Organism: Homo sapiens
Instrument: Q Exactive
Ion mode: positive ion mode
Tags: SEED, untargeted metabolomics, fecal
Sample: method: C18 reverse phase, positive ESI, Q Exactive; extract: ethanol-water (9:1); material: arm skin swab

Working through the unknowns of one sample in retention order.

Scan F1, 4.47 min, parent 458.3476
{"msms": [[57.0704,22,"C4H9+"],[71.0859,50,"C5H11+"],[85.1014,28,"C6H13+"],[89.0599,100],[121.0649,78,"C8H9O+"],[133.0861,68],[147.0807,11,"C10H11O+"],[165.0913,50,"C10H13O2+"],[209.1176,19,"C12H17O3+"],[247.2058,16,"C17H27O+"],[291.2316,15],[315.1804,79,"C16H27O6+ (loss of C9H21N)"],[316.1837,14],[441.3213,15,"C25H45O6+ (loss of NH3)"]]}
Assignment: [M+NH4]+ of C25H44O6; a weak lead is CCCCCCCCCc1ccc(OCCOCCOCCOCCOCCO)cc1 or something close to it. Class: Benzene and substituted derivatives. Estimated probability 0.51.
Structure candidates for C25H44O6 [M+NH4]+, most likely first: CCCCCCC(C)(C)c1ccc(OCCOCCOCCOCCOCCO)cc1: 0.28 | CCCCCCCCCc1ccc(OCCOCCOCCOCCOCCO)cc1: 0.14 | not listed: 0.58

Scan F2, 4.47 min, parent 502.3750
{"msms": [[57.0704,19,"C4H9+"],[71.0859,38,"C5H11+"],[85.1014,24,"C6H13+"],[89.0599,100],[121.0649,47,"C8H9O+"],[133.0861,62],[147.0807,12,"C10H11O+"],[165.0913,31,"C10H13O2+"],[177.1125,16],[209.1176,12,"C12H17O3+"],[247.2059,17,"C17H27O+"],[291.2317,23],[359.2069,26,"C18H31O7+ (loss of C9H21N)"],[485.3480,12,"C27H49O7+ (loss of NH3)"]]}
Assignment: [M+NH4]+ of C27H48O7; a weak lead is CCCCCCCCCc1ccc(OCCOCCOCCOCCOCCOCCO)cc1 or something close to it. Class: Benzene and substituted derivatives. Estimated probability 0.51.
Structure candidates for C27H48O7 [M+NH4]+, most likely first: CCCCCCC(C)(C)c1ccc(OCCOCCOCCOCCOCCOCCO)cc1: 0.21 | CCCCCCCCCc1ccc(OCCOCCOCCOCCOCCOCCO)cc1: 0.14 | not listed: 0.65

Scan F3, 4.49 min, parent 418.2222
{"msms": [[57.0704,38,"C4H9+"],[71.0859,36,"C5H11+"],[73.0288,6,"C3H5O2+"],[80.0546,7],[85.1014,22,"C6H13+"],[87.0442,10,"C4H7O2+"],[89.0599,77],[102.0677,5],[105.0337,31,"C7H5O+"],[133.0861,44],[163.0757,100,"C10H11O2+"],[164.0790,10],[177.1125,13],[197.0449,7,"C9H9O5+"]]}
Assignment: Best ion formula, uncertain: C23H32NO6+. Estimated probability 0.65.
Structure candidates for C23H28O6 [M+NH4]+, most likely first: 2-[2-(2-benzoyloxypropoxy)propoxy]propyl benzoate, CC(COC(=O)c1ccccc1)OCC(C)OCC(C)OC(=O)c1ccccc1: 0.12 | 3-[3-(3-benzoyloxypropoxy)propoxy]propyl benzoate, O=C(OCCCOCCCOCCCOC(=O)c1ccccc1)c1ccccc1: 0.04 | not listed: 0.84

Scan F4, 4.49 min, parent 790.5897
{"msms": [[57.0705,39,"C4H9+"],[69.0703,5,"C5H9+"],[71.0859,38,"C5H11+"],[73.0652,9,"C4H9O+"],[85.1014,26,"C6H13+"],[87.0443,14,"C4H7O2+"],[89.0599,100,"C4H9O2+"],[99.1170,4,"C7H15+"],[117.0912,9,"C6H13O2+"],[131.0706,4,"C6H11O3+"],[133.0862,58,"C6H13O3+"],[177.1125,15,"C8H17O4+"]]}
Assignment: Ion C39H84NO14+, likely [M+NH4]+ of C39H80O14; structure open. Class: Organooxygen compounds. Estimated probability 0.90.
Structure candidates for C39H80O14 [M+NH4]+, most likely first: CCCCCCCCCCCCCOCCOCCOCCOCCOCCOCCOCCOCCOCCOCCOCCOCCOCCO: 0.26 | CC(C)CCCCCCCCCCOCCOCCOCCOCCOCCOCCOCCOCCOCCOCCOCCOCCOCCO: 0.05 | not listed: 0.69

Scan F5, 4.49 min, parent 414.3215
{"msms": [[57.0704,21,"C4H9+"],[71.0859,45,"C5H11+"],[85.1014,26,"C6H13+"],[89.0599,71],[93.0700,9,"C7H9+"],[121.0649,79,"C8H9O+"],[133.0861,34],[147.0805,7,"C10H11O+"],[165.0913,48,"C10H13O2+"],[177.1125,8],[209.1175,13,"C12H17O3+"],[271.1541,100,"C14H23O5+ (loss of C9H21N)"],[272.1573,15],[397.2959,12,"C23H41O5+ (loss of NH3)"]]}
Assignment: [M+NH4]+ of C23H40O5; a weak lead is nonoxynol 4, CCCCCCCCCc1ccc(OCCOCCOCCOCCO)cc1 or something close to it. Estimated probability 0.51.
Structure candidates for C23H40O5 [M+NH4]+, most likely first: CCCCCCC(C)(C)c1ccc(OCCOCCOCCOCCO)cc1: 0.30 | nonoxynol 4, CCCCCCCCCc1ccc(OCCOCCOCCOCCO)cc1: 0.19 | not listed: 0.51

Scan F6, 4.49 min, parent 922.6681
{"msms": [[57.0704,37,"C4H9+"],[69.0703,5,"C5H9+"],[71.0859,37,"C5H11+"],[73.0652,11,"C4H9O+"],[85.1014,24,"C6H13+"],[87.0443,19,"C4H7O2+"],[89.0599,100,"C4H9O2+"],[117.0912,11,"C6H13O2+"],[131.0705,5,"C6H11O3+"],[133.0861,52,"C6H13O3+"],[177.1125,15,"C8H17O4+"],[447.3478,5,"C28H47O4+"]]}
Assignment: [M+NH4]+ of C45H92O17; a weak lead is CCCCCCCCCCCCCOCCOCCOCCOCCOCCOCCOCCOCCOCCOCCOCCOCCOCCOCCOCCOCCO or something close to it. Estimated probability 0.51.
Structure candidates for C45H92O17 [M+NH4]+, most likely first: CCCCCCCCCCCCCOCCOCCOCCOCCOCCOCCOCCOCCOCCOCCOCCOCCOCCOCCOCCOCCO: 0.33 | CC(C)CCCCCCCCCCOCCOCCOCCOCCOCCOCCOCCOCCOCCOCCOCCOCCOCCOCCOCCOCCO: 0.09 | not listed: 0.58

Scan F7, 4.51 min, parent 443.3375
{"msms": [[57.0704,6,"C4H9+"],[69.0703,11,"C5H9+"],[71.0859,6,"C5H11+"],[81.0701,7,"C6H9+"],[83.0857,5,"C6H11+"],[89.0599,6],[95.0856,6,"C7H11+"],[97.0649,15,"C6H9O+"],[109.1013,5,"C8H13+"],[121.1013,4],[125.0599,19,"C7H9O2+"],[143.0705,14,"C7H11O3+"],[265.2527,6],[443.3350,100,"precursor"]]}
Assignment: Best ion formula, uncertain: C23H48NaO6+. Another ion of the same compound would help confirm this. Estimated probability 0.62.

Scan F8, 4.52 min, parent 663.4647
{"msms": [[57.0705,5,"C4H9+"],[71.0859,5,"C5H11+"],[73.0287,3,"C3H5O2+"],[85.1013,4,"C6H13+"],[87.0443,7,"C4H7O2+"],[89.0598,23,"C4H9O2+"],[121.0650,4,"C8H9O+"],[133.0861,10,"C6H13O3+"],[142.0864,7],[149.0962,2,"C10H13O+"],[154.0865,15],[177.1127,3,"C8H17O4+"],[482.3839,3],[663.4670,100,"precursor"]]}
Assignment: Ion C33H68NaO11+, likely [M+Na]+ of C33H68O11; structure open. Another ion of the same compound would help confirm this. Estimated probability 0.70.
